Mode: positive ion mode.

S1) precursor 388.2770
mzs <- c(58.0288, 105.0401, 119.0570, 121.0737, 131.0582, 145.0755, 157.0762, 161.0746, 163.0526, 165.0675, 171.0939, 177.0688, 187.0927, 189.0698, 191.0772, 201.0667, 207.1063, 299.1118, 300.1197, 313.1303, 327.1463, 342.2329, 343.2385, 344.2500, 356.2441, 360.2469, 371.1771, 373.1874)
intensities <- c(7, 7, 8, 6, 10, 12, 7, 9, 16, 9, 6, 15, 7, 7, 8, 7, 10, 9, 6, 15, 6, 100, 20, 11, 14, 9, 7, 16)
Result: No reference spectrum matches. No formula scored well. Fragments with one fitting formula: 157.0762 C10H9N2+, 145.0755 C9H9N2+, 58.0288 C2H4NO+. RT = 3.3 min

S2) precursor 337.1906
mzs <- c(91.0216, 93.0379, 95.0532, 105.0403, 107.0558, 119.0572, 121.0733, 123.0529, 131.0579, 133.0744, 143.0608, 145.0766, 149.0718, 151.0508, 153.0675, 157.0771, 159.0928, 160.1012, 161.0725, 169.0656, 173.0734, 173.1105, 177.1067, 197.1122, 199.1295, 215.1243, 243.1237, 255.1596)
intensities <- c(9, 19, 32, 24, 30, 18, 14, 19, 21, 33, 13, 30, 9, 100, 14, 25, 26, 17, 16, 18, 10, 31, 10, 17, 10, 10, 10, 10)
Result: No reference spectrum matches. No formula scored well. Fragments with one fitting formula: 145.0766 C9H9N2+, 143.0608 C9H7N2+. RT = 2.9 min

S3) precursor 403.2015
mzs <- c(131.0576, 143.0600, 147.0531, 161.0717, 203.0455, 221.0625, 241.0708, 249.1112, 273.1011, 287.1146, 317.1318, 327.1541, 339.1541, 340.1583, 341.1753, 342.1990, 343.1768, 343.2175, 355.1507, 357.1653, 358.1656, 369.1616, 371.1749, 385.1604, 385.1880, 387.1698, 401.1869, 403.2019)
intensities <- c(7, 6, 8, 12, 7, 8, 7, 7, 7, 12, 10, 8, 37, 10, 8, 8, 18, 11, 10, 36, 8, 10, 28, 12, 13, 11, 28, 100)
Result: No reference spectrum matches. No formula scored well. Losses from the precursor: CH4O to 371.1749. Fragments with one fitting formula: 143.0600 C9H7N2+. RT = 3.3 min

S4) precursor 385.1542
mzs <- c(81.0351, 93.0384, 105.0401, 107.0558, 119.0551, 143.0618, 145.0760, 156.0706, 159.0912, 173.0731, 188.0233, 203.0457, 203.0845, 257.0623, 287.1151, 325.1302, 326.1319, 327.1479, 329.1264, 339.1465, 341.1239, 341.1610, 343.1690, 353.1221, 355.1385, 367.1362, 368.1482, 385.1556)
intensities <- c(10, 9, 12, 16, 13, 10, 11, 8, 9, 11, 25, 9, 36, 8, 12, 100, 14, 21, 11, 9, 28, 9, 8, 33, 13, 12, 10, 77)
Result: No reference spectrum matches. No formula scored well. Fragments with one fitting formula: 159.0912 C10H11N2+, 145.0760 C9H9N2+. RT = 2.6 min

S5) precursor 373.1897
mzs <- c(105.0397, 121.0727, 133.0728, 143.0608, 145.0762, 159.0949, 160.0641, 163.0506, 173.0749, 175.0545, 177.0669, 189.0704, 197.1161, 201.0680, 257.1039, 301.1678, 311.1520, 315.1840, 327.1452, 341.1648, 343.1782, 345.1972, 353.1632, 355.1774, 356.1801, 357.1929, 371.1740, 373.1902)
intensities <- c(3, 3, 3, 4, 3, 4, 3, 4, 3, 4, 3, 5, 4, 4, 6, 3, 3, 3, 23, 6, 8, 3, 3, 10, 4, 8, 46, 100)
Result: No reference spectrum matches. No formula scored well. Losses from the precursor: H2O to 355.1774, CH2O to 343.1782. Fragments with one fitting formula: 145.0762 C9H9N2+, 143.0608 C9H7N2+. RT = 3.0 min

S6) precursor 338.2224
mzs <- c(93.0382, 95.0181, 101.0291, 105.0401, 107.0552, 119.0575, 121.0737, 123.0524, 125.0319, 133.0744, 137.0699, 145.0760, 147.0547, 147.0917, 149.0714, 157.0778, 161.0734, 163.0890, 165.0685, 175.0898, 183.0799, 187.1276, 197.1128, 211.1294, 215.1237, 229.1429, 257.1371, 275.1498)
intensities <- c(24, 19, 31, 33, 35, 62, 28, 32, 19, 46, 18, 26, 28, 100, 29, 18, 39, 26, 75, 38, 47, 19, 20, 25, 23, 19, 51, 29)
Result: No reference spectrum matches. No formula scored well. Fragments with one fitting formula: 147.0917 C9H11N2+, 145.0760 C9H9N2+. RT = 2.5 min

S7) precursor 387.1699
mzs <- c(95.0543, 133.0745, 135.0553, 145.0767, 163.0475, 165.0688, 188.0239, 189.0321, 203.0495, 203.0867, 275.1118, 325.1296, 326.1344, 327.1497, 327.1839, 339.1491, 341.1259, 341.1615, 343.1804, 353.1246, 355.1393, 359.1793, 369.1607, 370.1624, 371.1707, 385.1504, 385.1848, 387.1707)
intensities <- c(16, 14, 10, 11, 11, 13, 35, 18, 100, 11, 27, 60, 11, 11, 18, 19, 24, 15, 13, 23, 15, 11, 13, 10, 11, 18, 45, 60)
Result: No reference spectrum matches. No formula scored well. Losses from the precursor: CO2 to 343.1804. RT = 2.5 min

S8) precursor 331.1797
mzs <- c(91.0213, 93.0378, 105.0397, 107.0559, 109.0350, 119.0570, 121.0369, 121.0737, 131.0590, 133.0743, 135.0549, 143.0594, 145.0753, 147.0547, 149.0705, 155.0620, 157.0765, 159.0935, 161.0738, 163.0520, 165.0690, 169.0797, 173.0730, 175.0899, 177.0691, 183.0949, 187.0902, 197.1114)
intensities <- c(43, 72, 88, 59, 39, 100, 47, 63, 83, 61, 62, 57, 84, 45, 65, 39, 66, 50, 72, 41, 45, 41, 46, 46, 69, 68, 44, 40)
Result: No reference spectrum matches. No formula scored well. Fragments with one fitting formula: 157.0765 C10H9N2+. RT = 3.0 min

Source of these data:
Organism or sample type: Sarcophyton trocheliophorum
Mass spectrometer: maXis
Method: C18 reverse phase, ESI positive, maXis
Material: soft coral tissue, dried
Extract: dichloromethane-methanol (1:1)
Latitude and longitude as deposited: 7.54 N, 134.47 E
Title: Sarcophyton coral samples from Palau
Accession: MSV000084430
